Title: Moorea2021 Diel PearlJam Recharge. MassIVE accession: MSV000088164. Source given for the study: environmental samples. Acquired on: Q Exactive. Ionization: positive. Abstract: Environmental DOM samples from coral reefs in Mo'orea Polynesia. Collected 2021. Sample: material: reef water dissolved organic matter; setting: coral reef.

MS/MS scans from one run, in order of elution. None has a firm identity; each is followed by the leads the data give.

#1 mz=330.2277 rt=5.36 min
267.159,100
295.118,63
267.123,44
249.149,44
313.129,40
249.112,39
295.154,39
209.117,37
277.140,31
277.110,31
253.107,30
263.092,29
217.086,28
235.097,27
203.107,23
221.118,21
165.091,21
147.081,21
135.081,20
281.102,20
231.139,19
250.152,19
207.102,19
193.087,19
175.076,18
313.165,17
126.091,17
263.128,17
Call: [M+NH4]+ of C17H28O5; a weak lead is Arteether, CCOC1OC2OC3(C)CCC4C(C)CCC(C1C)C24OO3 or something close to it. Some main peaks are unassigned, so the spectrum may be mixed.

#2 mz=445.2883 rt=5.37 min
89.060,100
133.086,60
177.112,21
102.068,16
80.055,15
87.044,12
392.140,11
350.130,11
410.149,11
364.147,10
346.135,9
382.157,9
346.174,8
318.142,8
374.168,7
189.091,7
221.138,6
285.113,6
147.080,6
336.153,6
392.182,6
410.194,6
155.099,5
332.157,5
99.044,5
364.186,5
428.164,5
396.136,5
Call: By mass alone: 133.086 C6H13O3+, 99.044 C5H7O2+, 89.060 C4H9O2+, 87.044 C4H7O2+. Possible markers: 133.086 (polyethylene glycol unit), 89.060 (polyethylene glycol unit).

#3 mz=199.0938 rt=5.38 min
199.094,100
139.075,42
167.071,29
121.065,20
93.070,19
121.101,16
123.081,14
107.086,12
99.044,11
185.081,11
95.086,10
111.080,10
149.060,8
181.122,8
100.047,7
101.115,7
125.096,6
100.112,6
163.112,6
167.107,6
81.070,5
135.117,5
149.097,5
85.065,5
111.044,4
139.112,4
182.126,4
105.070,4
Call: Best ion formula, uncertain: C8H16NaO4+. Estimated probability 0.75.
Peak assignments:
  81.070: C6H9+
  85.065: C5H9O+
  93.070: C7H9+
  95.086: C7H11+
  99.044: C5H7O2+
  105.070: C8H9+
  107.086: C8H11+
  111.044: C6H7O2+
  111.080: C7H11O+
  121.065: C8H9O+
  123.081: C8H11O+
  125.096: C8H13O+
  139.075: C8H11O2+
  199.094: C8H16NaO4+ precursor

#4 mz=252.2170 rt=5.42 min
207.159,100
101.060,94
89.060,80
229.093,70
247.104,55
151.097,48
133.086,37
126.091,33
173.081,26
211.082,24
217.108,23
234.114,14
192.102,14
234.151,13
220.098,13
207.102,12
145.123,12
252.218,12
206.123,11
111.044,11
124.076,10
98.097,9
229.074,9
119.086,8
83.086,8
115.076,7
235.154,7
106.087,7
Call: Best ion formula, uncertain: C12H30NO4+. Estimated probability 0.56.
Peak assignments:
  83.086: C6H11+
  89.060: C4H9O2+
  98.097: C6H12N+
  101.060: C5H9O2+
  106.087: C4H12NO2+
  115.076: C6H11O2+
  119.086: C9H11+
  126.091: C7H12NO+
  133.086: C6H13O3+
  151.097: C6H15O4+
  207.159: C10H23O4+
  252.218: C12H30NO4+ precursor

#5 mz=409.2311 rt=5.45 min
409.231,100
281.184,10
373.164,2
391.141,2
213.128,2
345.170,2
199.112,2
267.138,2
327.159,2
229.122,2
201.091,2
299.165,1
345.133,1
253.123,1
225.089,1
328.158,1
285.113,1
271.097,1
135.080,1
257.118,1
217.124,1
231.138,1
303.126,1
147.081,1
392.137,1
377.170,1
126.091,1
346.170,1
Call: The ion is C19H34N2NaO6+. This ion alone may not settle the call.

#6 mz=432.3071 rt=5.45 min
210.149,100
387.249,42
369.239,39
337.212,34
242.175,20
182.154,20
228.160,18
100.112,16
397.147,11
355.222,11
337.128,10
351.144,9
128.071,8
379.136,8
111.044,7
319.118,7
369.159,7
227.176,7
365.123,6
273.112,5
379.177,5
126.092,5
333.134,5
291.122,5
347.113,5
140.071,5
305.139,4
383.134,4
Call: Best ion formula, uncertain: C21H42N3O6+. Estimated probability 0.71.
Peak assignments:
  100.112: C6H14N+
  111.044: C6H7O2+
  126.092: C7H12NO+
  128.071: C6H10NO2+
  140.071: C7H10NO2+
  182.154: C11H20NO+
  210.149: C12H20NO2+
  227.176: C12H23N2O2+
  228.160: C12H22NO3+
  242.175: C13H24NO3+
  337.212: C18H29N2O4+
  369.239: C19H33N2O5+
  387.249: C19H35N2O6+

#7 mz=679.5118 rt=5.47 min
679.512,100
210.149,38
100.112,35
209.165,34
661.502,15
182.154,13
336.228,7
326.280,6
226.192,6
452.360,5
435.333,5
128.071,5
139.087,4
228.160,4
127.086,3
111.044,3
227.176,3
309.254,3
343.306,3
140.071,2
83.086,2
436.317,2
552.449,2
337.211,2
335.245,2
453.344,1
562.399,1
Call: [M+H]+ of C36H66N6O6; a weak lead is O=C1CCCCC(=O)NCCCCCCNC(=O)CCCCC(=O)NCCCCCCNC(=O)CCCCC(=O)NCCCCCCN1 or something close to it. Likely class: Lactams. Estimated probability 0.51.
Peak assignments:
  83.086: C6H11+
  100.112: C6H14N+
  111.044: C6H7O2+
  127.086: C6H11N2O+
  128.071: C6H10NO2+
  139.087: C7H11N2O+
  140.071: C7H10NO2+
  182.154: C11H20NO+
  209.165: C12H21N2O+
  210.149: C12H20NO2+
  226.192: C12H24N3O+
  227.176: C12H23N2O2+
  228.160: C12H22NO3+
  309.254: C18H33N2O2+
  326.280: C18H36N3O2+
  336.228: C18H30N3O3+
  435.333: C24H43N4O3+
  436.317: C24H42N3O4+
  452.360: C24H46N5O3+
  552.449: C30H58N5O4+
  661.502: C36H65N6O5+
  679.512: C36H67N6O6+ precursor
Ranked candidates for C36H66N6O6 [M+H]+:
  O=C1CCCCC(=O)NCCCCCCNC(=O)CCCCC(=O)NCCCCCCNC(=O)CCCCC(=O)NCCCCCCN1: 0.35
  something else: 0.65

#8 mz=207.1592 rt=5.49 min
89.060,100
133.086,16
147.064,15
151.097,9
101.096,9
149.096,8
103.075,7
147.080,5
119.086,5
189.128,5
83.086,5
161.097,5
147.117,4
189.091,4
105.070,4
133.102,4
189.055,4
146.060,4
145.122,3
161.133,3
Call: Likely Triethylene glycol monobutyl ether, CCCCOCCOCCOCCO or a close isomer (C10H22O4, [M+H]+). Likely class: Organooxygen compounds. Estimated probability 0.72.
Peak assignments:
  83.086: C6H11+
  89.060: C4H9O2+
  101.096: C6H13O+
  103.075: C5H11O2+
  119.086: C9H11+
  133.086: C6H13O3+
  151.097: C6H15O4+
Ranked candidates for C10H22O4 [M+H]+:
  Triethylene glycol monobutyl ether, CCCCOCCOCCOCCO: 0.27
  something else: 0.73

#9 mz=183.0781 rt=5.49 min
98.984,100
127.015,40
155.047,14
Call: Likely Triethyl phosphate, CCOP(=O)(OCC)OCC or a close isomer (C6H15O4P, [M+H]+). Likely class: Organic phosphoric acids and derivatives. Estimated probability 0.76.
Peak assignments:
  98.984: H4O4P+
  127.015: C2H8O4P+
  155.047: C4H12O4P+
Ranked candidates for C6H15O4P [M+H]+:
  Triethyl phosphate, CCOP(=O)(OCC)OCC: 0.49
  something else: 0.51

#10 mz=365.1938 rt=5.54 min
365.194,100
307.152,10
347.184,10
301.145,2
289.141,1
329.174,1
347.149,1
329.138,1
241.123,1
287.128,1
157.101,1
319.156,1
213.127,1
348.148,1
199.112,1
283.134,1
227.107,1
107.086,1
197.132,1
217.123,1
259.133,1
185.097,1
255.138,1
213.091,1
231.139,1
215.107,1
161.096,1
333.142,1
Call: The ion is C18H30NaO6+. This scan alone may not settle the call.

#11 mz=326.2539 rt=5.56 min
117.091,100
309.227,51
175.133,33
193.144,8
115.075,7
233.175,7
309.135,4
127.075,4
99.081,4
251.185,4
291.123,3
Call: [M+NH4]+ of C15H32O6; a weak lead is PPG (5), CC(O)COC(C)COC(C)COC(C)COC(C)CO or something close to it. Likely class: Organooxygen compounds. Estimated probability 0.57.
Peak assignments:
  115.075: C6H11O2+
  117.091: C6H13O2+
  127.075: C7H11O2+
  175.133: C9H19O3+
  193.144: C9H21O4+
  233.175: C12H25O4+
  309.227: C15H33O6+
Ranked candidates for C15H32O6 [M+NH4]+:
  PPG (5), CC(O)COC(C)COC(C)COC(C)COC(C)CO: 0.33
  OCCCOCCCOCCCOCCCOCCCO: 0.22
  CC(O)COCC(C)OCC(C)OCC(C)OCC(C)O (in silico): 0.06
  CC(O)COC(C)COCC(C)OCC(C)OCC(C)O: 0.04
  CC(O)COCC(C)OC(C)COCC(C)OC(C)CO: 0.03
  something else: 0.32

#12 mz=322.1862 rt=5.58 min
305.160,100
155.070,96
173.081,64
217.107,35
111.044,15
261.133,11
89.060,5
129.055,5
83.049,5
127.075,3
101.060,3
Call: [M+NH4]+ of C14H24O7; best candidate, uncertain: 1,4,7,10,13-pentaoxacyclononadecane-14,19-dione, O=C1CCCCC(=O)OCCOCCOCCOCCO1. Estimated probability 0.53.
Peak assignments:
  83.049: C5H7O+
  89.060: C4H9O2+
  111.044: C6H7O2+
  129.055: C6H9O3+
  155.070: C8H11O3+
  173.081: C8H13O4+
  217.107: C10H17O5+
  261.133: C12H21O6+
  305.160: C14H25O7+
Ranked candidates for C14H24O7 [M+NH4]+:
  1,4,7,10,13-pentaoxacyclononadecane-14,19-dione, O=C1CCCCC(=O)OCCOCCOCCOCCO1: 0.53
  something else: 0.47

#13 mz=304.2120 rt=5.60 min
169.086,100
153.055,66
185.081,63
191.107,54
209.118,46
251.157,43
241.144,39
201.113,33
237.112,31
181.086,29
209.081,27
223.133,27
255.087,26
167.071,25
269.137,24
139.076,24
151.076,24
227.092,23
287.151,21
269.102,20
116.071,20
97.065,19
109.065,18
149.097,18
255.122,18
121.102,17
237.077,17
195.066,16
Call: Best ion formula, uncertain: C15H30NO5+. This ion alone may not settle the call. Estimated probability 0.71.
Peak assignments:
  97.065: C6H9O+
  109.065: C7H9O+
  116.071: C5H10NO2+
  121.102: C9H13+
  139.076: C8H11O2+
  149.097: C10H13O+
  151.076: C9H11O2+
  153.055: C8H9O3+
  167.071: C9H11O3+
  191.107: C12H15O2+
  201.113: C10H17O4+
  209.118: C12H17O3+
  223.133: C13H19O3+
  241.144: C13H21O4+

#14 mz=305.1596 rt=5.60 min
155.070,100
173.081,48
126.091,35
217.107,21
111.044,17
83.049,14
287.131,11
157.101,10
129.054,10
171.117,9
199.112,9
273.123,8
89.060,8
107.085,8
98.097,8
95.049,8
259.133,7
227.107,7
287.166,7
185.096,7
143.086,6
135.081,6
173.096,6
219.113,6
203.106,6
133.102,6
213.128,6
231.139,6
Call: Likely formula C14H24O7 ([M+H]+, ion C14H25O7+). Estimated probability 0.83.
Peak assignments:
  83.049: C5H7O+
  89.060: C4H9O2+
  95.049: C6H7O+
  107.085: C8H11+
  111.044: C6H7O2+
  129.054: C6H9O3+
  133.102: C10H13+
  135.081: C9H11O+
  143.086: C11H11+
  155.070: C8H11O3+
  157.101: C12H13+
  171.117: C13H15+
  173.081: C8H13O4+
  173.096: C12H13O+
  185.096: C13H13O+
  203.106: C13H15O2+
  217.107: C10H17O5+

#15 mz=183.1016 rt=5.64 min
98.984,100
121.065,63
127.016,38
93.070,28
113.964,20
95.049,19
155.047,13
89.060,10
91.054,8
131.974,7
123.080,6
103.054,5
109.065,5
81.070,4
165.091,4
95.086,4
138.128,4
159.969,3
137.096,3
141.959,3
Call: Likely formula C10H14O3 ([M+H]+, ion C10H15O3+). Some main peaks are unassigned, so the spectrum may be mixed.

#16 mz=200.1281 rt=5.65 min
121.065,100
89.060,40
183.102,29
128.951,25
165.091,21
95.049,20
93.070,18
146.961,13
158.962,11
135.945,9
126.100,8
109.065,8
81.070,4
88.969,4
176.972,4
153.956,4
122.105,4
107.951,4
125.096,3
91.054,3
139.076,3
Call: [M+NH4]+ of C10H14O3; best candidate, uncertain: 2-(2-phenoxyethoxy)ethanol, OCCOCCOc1ccccc1. Estimated probability 0.64.
Peak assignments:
  81.070: C6H9+
  89.060: C4H9O2+
  93.070: C7H9+
  95.049: C6H7O+
  109.065: C7H9O+
  121.065: C8H9O+
  165.091: C10H13O2+
  183.102: C10H15O3+
Ranked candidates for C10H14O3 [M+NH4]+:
  2-(2-phenoxyethoxy)ethanol, OCCOCCOc1ccccc1: 0.64
  something else: 0.36

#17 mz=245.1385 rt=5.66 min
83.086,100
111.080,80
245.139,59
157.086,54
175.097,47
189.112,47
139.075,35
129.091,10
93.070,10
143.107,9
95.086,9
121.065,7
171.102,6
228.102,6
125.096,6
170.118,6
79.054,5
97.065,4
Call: Likely formula C12H20O5 ([M+H]+, ion C12H21O5+). Estimated probability 0.86.
Peak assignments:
  79.054: C6H7+
  83.086: C6H11+
  93.070: C7H9+
  95.086: C7H11+
  111.080: C7H11O+
  121.065: C8H9O+
  125.096: C8H13O+
  129.091: C7H13O2+
  139.075: C8H11O2+
  143.107: C8H15O2+
  157.086: C8H13O3+
  171.102: C9H15O3+
  175.097: C8H15O4+
  189.112: C9H17O4+
  245.139: C12H21O5+ precursor

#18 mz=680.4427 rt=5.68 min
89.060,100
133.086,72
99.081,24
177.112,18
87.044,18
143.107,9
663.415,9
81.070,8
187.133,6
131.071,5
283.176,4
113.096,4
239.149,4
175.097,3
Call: [M+NH4]+ of C30H62O15; a weak lead is OCCOCCOCCOCCOCCOCCOCCCCOCCOCCOCCOCCOCCOCCOCCO or something close to it. Likely class: Organooxygen compounds. Estimated probability 0.52.
Peak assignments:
  81.070: C6H9+
  87.044: C4H7O2+
  89.060: C4H9O2+
  99.081: C6H11O+
  131.071: C6H11O3+
  133.086: C6H13O3+
  143.107: C8H15O2+
  177.112: C8H17O4+
  187.133: C10H19O3+
  283.176: C12H27O7+
  663.415: C30H63O15+
Ranked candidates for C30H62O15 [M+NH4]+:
  CCOCCOCCOCCOCCOCCOCCOCCOCCOCCOCCOCCOCCOCCOCCO: 0.30
  OCCOCCOCCOCCOCCOCCOCCCCOCCOCCOCCOCCOCCOCCOCCO: 0.17
  something else: 0.53

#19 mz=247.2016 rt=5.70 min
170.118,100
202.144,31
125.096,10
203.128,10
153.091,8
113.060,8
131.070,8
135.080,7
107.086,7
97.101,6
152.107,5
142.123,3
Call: Best ion formula, uncertain: C12H27N2O3+. Estimated probability 0.63.
Peak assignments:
  97.101: C7H13+
  107.086: C8H11+
  113.060: C6H9O2+
  125.096: C8H13O+
  131.070: C6H11O3+
  135.080: C9H11O+
  152.107: C9H14NO+
  170.118: C9H16NO2+
  202.144: C10H20NO3+
